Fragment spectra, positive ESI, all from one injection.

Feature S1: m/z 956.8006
353.2947:1 603.6313:1 604.6999:1 609.5581:8[C42H73O2+] 611.5350:28[C41H71O3+] 613.5634:1[C45H73+] 624.6487:1 625.5117:5[C41H69O4+] 626.6014:10[C39H80NO4+] 627.4948:2[C40H67O5+] 648.5853:1[C41H78NO4+] 652.5550:2 673.4887:14 674.5332:30 675.6963:2[C46H91O2+] 697.6122:2[C46H81O4+] 699.5770:7 700.8925:1 918.2260:1 921.8003:1 939.7810:32[C63H103O5+ (NH3 lost)] 956.7894:100
Call: Tentative composition C63H106NO5+. This scan alone may not settle the call. RT = 4047 s

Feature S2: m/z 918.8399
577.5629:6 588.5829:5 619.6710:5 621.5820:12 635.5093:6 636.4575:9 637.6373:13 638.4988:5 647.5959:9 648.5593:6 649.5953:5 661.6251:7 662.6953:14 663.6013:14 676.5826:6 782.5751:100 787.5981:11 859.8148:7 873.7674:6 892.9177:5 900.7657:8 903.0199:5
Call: Tentative composition C58H112NO6+. RT = 4062 s

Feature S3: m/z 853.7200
549.4968:10[C39H65O+] 550.5016:5 551.5312:3 552.5143:4 553.5862:3 571.4903:100[C34H67O6+] 572.4938:36 575.5308:5[C38H71O3+] 576.4966:2 577.5388:6 578.5291:4 579.5233:3 580.5139:3 581.6246:2 597.4982:40 598.5017:14 599.5120:42 600.5142:16 603.5356:3 625.5180:29[C41H69O4+] 626.5308:12 835.8457:2
Call: Tentative composition C55H97O6+. RT = 4056 s

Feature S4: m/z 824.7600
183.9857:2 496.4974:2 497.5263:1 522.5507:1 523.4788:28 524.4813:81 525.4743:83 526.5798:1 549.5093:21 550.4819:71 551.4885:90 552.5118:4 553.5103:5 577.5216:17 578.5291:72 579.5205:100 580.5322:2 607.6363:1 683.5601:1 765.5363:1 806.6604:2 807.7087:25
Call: Tentative composition C51H100NO6+. The selected precursor is its M+2 isotope peak. RT = 4050 s

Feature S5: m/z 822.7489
495.4445:2 523.5029:100[C34H67O3+] 549.5098:93 551.5098:4 577.5138:98[C37H69O4+] 578.1754:3 605.5835:1 805.7474:14
Call: Tentative composition C51H100NO6+. Likely class: Glycerolipids. RT = 4048 s

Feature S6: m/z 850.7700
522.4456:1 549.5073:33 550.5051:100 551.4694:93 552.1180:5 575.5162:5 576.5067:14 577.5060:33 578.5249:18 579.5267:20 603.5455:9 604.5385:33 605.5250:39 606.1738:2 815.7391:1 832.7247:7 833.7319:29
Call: Tentative composition C53H102NO6+. The selected precursor is its M+2 isotope peak. RT = 4041 s

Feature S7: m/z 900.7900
287.1966:3 288.1993:2 313.2160:3 314.2337:3 551.5059:3 552.5118:7[C38H66NO+] 553.4890:7 577.5292:15 578.5350:46 579.5312:46[C37H71O4+] 599.4767:3 600.5078:7 601.5251:27 603.5363:7[C39H71O4+] 625.5206:4 626.5248:18 627.5273:24[C41H71O4+] 629.5326:2 865.7536:6[C57H101O5+ (H2O + NH3 lost)] 882.9250:3 883.7562:100 884.3912:3
Call: Tentative composition C57H106NO6+. This scan alone may not settle the call. RT = 4042 s

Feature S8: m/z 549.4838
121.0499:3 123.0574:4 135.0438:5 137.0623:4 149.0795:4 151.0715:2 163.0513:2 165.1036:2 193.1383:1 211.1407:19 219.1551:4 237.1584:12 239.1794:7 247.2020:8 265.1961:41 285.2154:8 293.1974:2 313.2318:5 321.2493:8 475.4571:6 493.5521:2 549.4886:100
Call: The ion is C35H65O4+. This scan alone may not settle the call. RT = 4049 s

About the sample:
Organism or sample type: Homo sapiens
Acquired on: LTQ Orbitrap Velos
Preparation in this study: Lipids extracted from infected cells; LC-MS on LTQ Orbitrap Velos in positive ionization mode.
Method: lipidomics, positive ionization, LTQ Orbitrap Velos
Dose: MOI 5
Treatment: icSARS-CoV delta ORF6 mutant infection
Strain: 2B4
Material: cells
Time: 72 h post-infection
Project: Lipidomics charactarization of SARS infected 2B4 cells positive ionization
Tags: proteomics
